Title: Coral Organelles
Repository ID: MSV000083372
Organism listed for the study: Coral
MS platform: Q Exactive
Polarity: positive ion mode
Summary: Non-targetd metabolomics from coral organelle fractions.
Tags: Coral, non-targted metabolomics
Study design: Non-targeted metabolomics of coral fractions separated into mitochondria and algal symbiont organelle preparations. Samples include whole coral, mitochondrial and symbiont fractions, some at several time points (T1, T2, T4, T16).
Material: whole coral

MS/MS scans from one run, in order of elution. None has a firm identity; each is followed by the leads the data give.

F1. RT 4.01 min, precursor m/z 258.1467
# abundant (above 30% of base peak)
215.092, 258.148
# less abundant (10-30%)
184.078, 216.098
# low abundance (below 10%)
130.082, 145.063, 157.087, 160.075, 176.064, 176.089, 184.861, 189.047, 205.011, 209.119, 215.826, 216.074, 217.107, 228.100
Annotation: Unassigned.

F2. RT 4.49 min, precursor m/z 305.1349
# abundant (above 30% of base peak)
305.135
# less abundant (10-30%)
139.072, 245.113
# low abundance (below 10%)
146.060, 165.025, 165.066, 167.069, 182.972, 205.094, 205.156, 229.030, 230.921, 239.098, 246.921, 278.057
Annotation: Losses from the precursor: C2H4O2 to 245.113. Formula candidates: C12H21N2O7+ 0.11.

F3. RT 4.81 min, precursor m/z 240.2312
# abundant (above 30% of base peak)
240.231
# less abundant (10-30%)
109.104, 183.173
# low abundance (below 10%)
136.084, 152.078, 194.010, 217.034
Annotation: Ion formula probably C15H30NO+. A better scan would help confirm this.

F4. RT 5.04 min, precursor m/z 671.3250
# abundant (above 30% of base peak)
671.326 [C31H52NaO14+ (precursor)]
# less abundant (10-30%)
509.273 [C25H42NaO9+ (loss of C6H10O5)]
# low abundance (below 10%)
156.027, 171.127, 181.994, 189.080, 263.130, 293.051 [C10H13O10+], 322.065, 346.659, 347.097 [C14H19O10+], 347.956, 362.068, 365.150, 400.108, 510.266, 511.266, 595.238
Annotation: Ion formula probably C31H52NaO14+. Confidence 0.81.

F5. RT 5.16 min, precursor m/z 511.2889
# abundant (above 30% of base peak)
119.085 [C9H11+], 131.085 [C10H11+], 145.100, 147.116, 159.117 [C12H15+], 173.132 [C13H17+], 187.147, 213.164 [C16H21+], 215.179 [C16H23+], 229.195 [C17H25+], 239.178, 257.188
# less abundant (10-30%)
107.085 [C8H11+], 133.101 [C10H13+], 161.133 [C12H17+], 169.100, 175.148 [C13H19+], 183.117 [C14H15+]
Annotation: Probably MGMG 18:5, C27H42O9, as [M+H]+. Confidence 0.76.

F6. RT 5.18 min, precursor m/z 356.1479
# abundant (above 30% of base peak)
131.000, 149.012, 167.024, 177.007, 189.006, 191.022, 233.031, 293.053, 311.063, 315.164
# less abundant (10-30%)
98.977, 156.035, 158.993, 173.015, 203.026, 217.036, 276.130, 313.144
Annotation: Unknown.

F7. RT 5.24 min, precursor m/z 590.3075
# abundant (above 30% of base peak)
184.073 [C5H15NO4P+], 331.261
# less abundant (10-30%)
173.021 [C3H10O6P+], 179.142, 332.265, 405.296, 503.278 [C25H44O8P+ (loss of C3H5NO2)]
# low abundance (below 10%)
98.983, 155.012, 180.148, 185.077, 303.265, 349.267, 387.292, 406.303, 423.312 [C25H43O5+ (loss of C3H6NO5P)], 485.265 [C25H42O7P+ (loss of C3H7NO3)], 504.280
Annotation: Ion C28H49NO10P+, likely [M+H]+ of C28H48NO10P; structure open. A better scan would help confirm this. Confidence 0.82.
Ranked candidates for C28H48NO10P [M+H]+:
  CCCCCc1oc(C=CCCCCCCCCC(=O)OCC(O)COP(=O)(O)OCC(N)C(=O)O)c(C)c1C (in silico): 0.14
  not listed: 0.86

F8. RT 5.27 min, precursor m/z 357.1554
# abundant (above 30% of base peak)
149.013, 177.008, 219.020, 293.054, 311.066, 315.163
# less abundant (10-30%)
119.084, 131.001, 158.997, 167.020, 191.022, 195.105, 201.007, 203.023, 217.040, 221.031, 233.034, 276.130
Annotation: No confident match or formula.

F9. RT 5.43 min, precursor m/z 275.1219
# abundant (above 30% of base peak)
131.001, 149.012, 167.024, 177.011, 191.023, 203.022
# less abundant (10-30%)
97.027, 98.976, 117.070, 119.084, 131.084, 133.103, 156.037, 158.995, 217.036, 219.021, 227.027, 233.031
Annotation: Low-mass fragments fit 117.070 C9H9+.

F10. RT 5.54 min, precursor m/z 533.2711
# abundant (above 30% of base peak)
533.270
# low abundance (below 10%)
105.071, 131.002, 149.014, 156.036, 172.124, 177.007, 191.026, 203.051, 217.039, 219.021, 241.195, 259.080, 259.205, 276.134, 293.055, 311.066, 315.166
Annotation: Low-mass fragments fit 105.071 C8H9+.

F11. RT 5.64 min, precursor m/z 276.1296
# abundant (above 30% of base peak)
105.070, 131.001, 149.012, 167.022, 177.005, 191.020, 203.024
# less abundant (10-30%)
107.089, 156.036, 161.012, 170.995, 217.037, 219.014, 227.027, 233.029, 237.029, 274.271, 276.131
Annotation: Unassigned.

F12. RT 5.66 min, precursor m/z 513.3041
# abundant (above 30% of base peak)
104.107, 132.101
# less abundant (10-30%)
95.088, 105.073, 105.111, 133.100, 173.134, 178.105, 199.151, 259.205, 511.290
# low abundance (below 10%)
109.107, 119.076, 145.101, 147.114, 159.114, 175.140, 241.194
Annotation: Low-mass fragments fit 145.101 C11H13+, 104.107 C5H14NO+. Possible markers: 104.107 (choline).

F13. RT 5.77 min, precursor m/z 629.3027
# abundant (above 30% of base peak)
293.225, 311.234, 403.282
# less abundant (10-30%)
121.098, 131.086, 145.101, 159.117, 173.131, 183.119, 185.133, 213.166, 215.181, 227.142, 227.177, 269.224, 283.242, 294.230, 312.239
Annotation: Low-mass fragments fit 159.117 C12H15+, 145.101 C11H13+, 131.086 C10H11+.

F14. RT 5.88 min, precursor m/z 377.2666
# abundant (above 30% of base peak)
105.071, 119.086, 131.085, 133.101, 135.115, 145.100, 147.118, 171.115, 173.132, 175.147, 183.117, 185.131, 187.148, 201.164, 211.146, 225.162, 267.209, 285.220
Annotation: Low-mass fragments fit 173.132 C13H17+, 133.101 C10H13+, 131.085 C10H11+, 119.086 C9H11+.

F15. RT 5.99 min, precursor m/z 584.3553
# abundant (above 30% of base peak)
525.283 [C29H42NaO7+ (loss of C3H9N)], 526.283
# less abundant (10-30%)
104.106, 367.192
# low abundance (below 10%)
145.103, 158.101, 256.005, 308.029, 368.207 [C19H30NO6+], 425.260, 459.245, 481.244, 482.266, 494.230, 527.277, 544.354, 558.007, 562.357
Annotation: [M+Na]+ of C32H51NO7; a weak lead is LDGCC 22:6, CCC=CCC=CCC=CCC=CCC=CCC=CCCC(=O)OCC(O)COC(OCC[N+](C)(C)C)C(=O)[O-] or something close to it. This ion alone may not settle the call. Confidence 0.61.

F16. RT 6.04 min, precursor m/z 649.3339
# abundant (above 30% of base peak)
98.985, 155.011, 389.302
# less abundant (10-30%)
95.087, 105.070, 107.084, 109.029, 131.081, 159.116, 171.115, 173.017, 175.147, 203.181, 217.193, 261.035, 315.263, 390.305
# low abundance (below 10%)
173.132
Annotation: Low-mass fragments fit 105.070 C8H9+.

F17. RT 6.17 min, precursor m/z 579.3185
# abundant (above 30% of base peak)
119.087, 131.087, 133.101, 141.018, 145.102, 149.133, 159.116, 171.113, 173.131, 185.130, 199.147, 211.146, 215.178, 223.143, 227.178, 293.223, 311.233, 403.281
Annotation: Ion formula probably C31H47O10+. A better scan would help confirm this.

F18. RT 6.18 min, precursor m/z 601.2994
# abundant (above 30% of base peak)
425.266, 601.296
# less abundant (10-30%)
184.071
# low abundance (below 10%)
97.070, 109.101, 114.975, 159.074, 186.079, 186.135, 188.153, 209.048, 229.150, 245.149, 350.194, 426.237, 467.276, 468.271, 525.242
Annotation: Losses from the precursor: C6H8O6 to 425.266. Low-mass fragments fit 109.101 C8H13+.

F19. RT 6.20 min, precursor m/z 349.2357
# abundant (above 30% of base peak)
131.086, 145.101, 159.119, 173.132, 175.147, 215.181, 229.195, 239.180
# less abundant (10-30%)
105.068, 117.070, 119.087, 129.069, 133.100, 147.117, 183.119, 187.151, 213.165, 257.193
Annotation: Low-mass fragments fit 147.117 C11H15+, 145.101 C11H13+, 131.086 C10H11+, 129.069 C10H9+, 117.070 C9H9+.

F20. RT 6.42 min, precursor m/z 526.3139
# abundant (above 30% of base peak)
341.305 [C21H41O3+ (loss of C3H8NO6P)]
# less abundant (10-30%)
155.010 [C3H8O5P+], 173.023, 184.075 [C12H10NO+], 227.202, 342.308, 354.299
# low abundance (below 10%)
95.086, 97.101, 98.985 [H4O4P+], 106.047, 185.081, 242.044, 267.265, 285.277, 308.294, 343.315, 355.309
Annotation: A weak lead: LPS 18:0, C24H48NO9P, [M+H]+. Confidence 0.56.

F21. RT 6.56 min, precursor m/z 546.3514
# abundant (above 30% of base peak)
104.106 [C5H14NO+], 184.075 [C12H10NO+], 487.279 [C23H45NaO7P+ (loss of C3H9N)]
# less abundant (10-30%)
146.982 [C2H5NaO4P+], 341.303, 443.254 [C21H41NaO6P+ (loss of C5H13NO)], 488.285, 544.382, 546.353 [C26H54NNaO7P+ (precursor)]
# low abundance (below 10%)
146.926, 184.949, 263.127 [C15H19O4+], 283.820, 342.309, 414.496, 454.231, 487.125, 488.228
Annotation: A weak lead: LPC 18:0, C26H54NO7P, [M+Na]+. Confidence 0.51.

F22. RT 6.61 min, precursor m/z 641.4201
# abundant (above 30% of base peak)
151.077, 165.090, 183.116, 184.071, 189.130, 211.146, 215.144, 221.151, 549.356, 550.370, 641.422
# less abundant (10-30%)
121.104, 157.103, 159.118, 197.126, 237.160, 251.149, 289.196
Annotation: No confident match or formula.

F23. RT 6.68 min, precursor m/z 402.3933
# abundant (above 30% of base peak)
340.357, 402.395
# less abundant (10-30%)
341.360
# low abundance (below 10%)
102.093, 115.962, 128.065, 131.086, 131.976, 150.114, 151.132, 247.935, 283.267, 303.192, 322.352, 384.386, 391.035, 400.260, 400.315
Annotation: Formula candidates: C24H52NO3+ 0.22.

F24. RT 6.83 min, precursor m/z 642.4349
# abundant (above 30% of base peak)
104.107 [C5H14NO+], 642.434 [C36H61NNaO7+ (precursor)]
# less abundant (10-30%)
132.102 [C6H14NO2+], 184.071
# low abundance (below 10%)
105.113, 119.084, 121.103, 133.100 [C10H13+], 145.100, 157.098, 161.098, 171.115, 183.116, 207.115, 215.141 [C13H20NaO+], 221.156, 251.176, 549.361
Annotation: Ion formula probably C36H61NNaO7+. Confidence 0.58.
Ranked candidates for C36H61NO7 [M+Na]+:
  CCC=CCC=CCC=CCC=CCC=CCCCCCCCCCC(=O)OCC(O)COC(OCC[N+](C)(C)C)C(=O)[O-]: 0.20
  not listed: 0.80

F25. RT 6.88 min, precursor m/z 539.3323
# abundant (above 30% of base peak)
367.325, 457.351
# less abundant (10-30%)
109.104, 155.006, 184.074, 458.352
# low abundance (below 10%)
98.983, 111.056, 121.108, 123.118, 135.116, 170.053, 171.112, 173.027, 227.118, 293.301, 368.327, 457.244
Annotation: Ion formula probably C26H52O9P+. A better scan would help confirm this.
